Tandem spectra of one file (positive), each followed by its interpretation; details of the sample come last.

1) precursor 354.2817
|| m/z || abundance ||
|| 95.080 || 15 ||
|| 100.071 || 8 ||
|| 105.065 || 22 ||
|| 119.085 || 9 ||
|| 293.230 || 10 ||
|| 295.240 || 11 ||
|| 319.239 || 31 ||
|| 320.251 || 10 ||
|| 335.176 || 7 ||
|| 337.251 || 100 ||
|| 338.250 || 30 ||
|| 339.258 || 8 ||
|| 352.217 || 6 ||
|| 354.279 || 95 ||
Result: Best ion formula, uncertain: C24H36NO+. RT = 864 s.
Annotated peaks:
m/z 119.085 C9H11+
m/z 295.240 C22H31+ loss of C2H5NO
m/z 319.239 C24H31+ loss of H2O + NH3
m/z 337.251 C24H33O+ loss of NH3
m/z 354.279 C24H36NO+ precursor

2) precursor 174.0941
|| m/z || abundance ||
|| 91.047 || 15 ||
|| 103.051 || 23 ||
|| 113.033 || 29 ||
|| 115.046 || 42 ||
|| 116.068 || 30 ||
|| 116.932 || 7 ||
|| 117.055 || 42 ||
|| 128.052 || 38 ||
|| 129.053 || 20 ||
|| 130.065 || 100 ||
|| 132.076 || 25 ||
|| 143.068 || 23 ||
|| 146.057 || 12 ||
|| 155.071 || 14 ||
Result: Mass differences fit C2H6O to 128.052. Formula: undetermined. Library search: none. RT = 885 s

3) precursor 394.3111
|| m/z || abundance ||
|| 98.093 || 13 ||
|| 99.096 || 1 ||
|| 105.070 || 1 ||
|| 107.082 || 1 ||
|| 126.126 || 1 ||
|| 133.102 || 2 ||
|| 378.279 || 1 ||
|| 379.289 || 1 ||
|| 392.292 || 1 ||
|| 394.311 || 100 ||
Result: Composition C27H40NO+; not identified further. RT = 895 s

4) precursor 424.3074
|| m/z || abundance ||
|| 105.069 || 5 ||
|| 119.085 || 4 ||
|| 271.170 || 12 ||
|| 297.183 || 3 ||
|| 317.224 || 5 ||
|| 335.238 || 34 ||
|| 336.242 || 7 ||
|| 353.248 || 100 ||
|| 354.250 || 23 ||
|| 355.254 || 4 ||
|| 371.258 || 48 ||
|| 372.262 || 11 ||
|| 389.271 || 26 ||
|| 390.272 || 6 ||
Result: [M+NH4]+ of C24H38O5; probably 7-Ketodeoxycholic acid, CC(CCC(=O)O)C1CCC2C3C(=O)CC4CC(O)CCC4(C)C3CC(O)C12C or a near isomer. Class: Steroids and steroid derivatives. RT = 899 s.
Annotated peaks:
m/z 105.069 C8H9+
m/z 335.238 C24H31O+ loss of H11NO4
m/z 353.248 C24H33O2+ loss of H9NO3
m/z 371.258 C24H35O3+ loss of 2 H2O + NH3
Candidates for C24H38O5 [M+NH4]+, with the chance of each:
7-Ketodeoxycholic acid, CC(CCC(=O)O)C1CCC2C3C(=O)CC4CC(O)CCC4(C)C3CC(O)C12C, p=47%
not listed, p=53%

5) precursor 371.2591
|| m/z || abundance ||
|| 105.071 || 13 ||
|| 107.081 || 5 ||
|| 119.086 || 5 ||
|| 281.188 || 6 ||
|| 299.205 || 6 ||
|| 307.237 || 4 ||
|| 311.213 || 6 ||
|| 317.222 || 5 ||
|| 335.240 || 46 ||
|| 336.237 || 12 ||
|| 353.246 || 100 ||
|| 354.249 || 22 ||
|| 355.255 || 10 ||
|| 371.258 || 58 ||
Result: Composition C24H35O3+; not identified further. A better scan would help confirm this. RT = 905 s

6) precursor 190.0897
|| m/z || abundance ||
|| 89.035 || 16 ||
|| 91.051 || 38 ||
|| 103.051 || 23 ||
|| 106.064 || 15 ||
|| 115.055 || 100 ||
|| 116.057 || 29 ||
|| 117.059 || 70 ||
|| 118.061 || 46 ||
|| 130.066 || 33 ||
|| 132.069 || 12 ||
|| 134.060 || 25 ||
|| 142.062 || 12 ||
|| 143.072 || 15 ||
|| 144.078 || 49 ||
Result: Mass differences fit C2H4O2 to 130.066, C2H5NO2 to 115.055. Formula: undetermined. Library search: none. RT = 910 s

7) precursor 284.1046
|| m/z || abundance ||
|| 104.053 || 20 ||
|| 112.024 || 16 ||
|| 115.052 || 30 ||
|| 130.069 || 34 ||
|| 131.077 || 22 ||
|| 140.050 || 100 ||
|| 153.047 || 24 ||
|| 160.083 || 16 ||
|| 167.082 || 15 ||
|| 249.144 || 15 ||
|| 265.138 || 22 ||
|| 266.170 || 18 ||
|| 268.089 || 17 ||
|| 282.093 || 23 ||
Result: Formula: undetermined. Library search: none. RT = 918 s

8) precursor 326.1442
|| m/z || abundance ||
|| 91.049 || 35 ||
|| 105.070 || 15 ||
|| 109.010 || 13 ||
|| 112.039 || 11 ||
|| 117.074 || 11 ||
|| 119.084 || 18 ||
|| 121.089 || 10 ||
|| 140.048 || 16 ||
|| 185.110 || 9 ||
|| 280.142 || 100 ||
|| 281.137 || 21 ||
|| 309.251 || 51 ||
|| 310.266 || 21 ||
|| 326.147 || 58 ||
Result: By mass alone: 112.039 C5H6NO2+, 105.070 C8H9+. Formula: undetermined. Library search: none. RT = 923 s

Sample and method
Organism: Bacteria (unidentified marine isolate)
MS platform: micrOTOF-Q II
Preparation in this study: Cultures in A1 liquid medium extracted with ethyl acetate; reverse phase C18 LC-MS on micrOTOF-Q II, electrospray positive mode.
Extract: ethyl acetate
Insecticidal activity class: C
Medium: A1 liquid medium
Method: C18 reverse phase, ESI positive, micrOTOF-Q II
Material: bacterial culture extract
Dataset: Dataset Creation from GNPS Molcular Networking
